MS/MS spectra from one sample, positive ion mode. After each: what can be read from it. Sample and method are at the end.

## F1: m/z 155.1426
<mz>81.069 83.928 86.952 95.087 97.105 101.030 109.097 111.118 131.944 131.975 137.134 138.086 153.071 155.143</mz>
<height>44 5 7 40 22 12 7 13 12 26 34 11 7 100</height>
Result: Ion C10H19O+, likely [M+H]+ of C10H18O; structure open. Observed at 3.4 min.

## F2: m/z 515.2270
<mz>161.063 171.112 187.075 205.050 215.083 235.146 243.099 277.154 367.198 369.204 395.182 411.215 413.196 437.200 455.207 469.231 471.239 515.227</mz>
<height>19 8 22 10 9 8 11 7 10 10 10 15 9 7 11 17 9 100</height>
<assignment>"" "" "C12H11O2+" "C11H9O4+" "C17H11+" "C18H19+" "C15H15O3+" "" "" "C23H29O4+" "C24H27O5+" "C25H31O5+" "C24H29O6+" "" "C26H31O7+ (C2H4O2 lost)" "" "C27H35O7+ (CO2 lost)" "precursor"</assignment>
Result: Ion formula probably C28H35O9+. Observed at 5.3 min.

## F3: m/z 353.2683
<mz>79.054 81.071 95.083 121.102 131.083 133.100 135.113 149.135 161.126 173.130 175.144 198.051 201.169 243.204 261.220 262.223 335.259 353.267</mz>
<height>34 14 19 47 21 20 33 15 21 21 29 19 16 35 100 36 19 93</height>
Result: Tentatively the lipid MG 18:3 (C21H36O4, [M+H]+). Observed at 6.4 min.

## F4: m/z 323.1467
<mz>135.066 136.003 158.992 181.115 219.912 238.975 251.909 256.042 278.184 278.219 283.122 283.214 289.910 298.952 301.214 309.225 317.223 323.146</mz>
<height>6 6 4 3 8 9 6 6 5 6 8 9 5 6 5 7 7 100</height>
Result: Ion formula probably C15H24NaO6+. Another ion of the same compound would help confirm this. Observed at 6.8 min.

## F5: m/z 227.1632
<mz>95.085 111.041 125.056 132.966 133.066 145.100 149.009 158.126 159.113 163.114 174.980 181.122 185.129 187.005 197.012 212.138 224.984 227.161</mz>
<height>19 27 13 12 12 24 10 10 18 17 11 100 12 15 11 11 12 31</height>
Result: Ion formula probably C13H23O3+. Some main peaks are unassigned, so the spectrum may be mixed. Observed at 6.9 min.

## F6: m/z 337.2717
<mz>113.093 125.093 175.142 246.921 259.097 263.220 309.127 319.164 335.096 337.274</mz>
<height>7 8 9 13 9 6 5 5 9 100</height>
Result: Ion formula probably C21H37O3+. This scan alone may not settle the call. Observed at 8.0 min.

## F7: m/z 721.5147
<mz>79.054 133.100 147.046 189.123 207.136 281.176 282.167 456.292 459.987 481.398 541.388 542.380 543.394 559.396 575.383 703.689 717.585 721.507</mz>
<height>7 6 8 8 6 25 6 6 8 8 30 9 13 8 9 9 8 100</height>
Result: Not annotated. Observed at 9.5 min.

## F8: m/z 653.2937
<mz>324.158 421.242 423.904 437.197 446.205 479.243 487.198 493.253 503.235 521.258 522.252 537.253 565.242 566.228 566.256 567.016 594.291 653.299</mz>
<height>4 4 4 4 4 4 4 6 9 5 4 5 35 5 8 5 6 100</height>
<assignment>"" "" "" "" "" "" "" "" "" "C28H38N2NaO6+" "" "C28H38N2NaO7+" "" "" "" "" "C34H41N3NaO5+ (CHNO2 lost)" "precursor"</assignment>
Result: Ion formula probably C35H42N4NaO7+. Observed at 10.4 min.

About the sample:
Sample origin: Citrus medica
Acquired on: maXis 4G
Preparation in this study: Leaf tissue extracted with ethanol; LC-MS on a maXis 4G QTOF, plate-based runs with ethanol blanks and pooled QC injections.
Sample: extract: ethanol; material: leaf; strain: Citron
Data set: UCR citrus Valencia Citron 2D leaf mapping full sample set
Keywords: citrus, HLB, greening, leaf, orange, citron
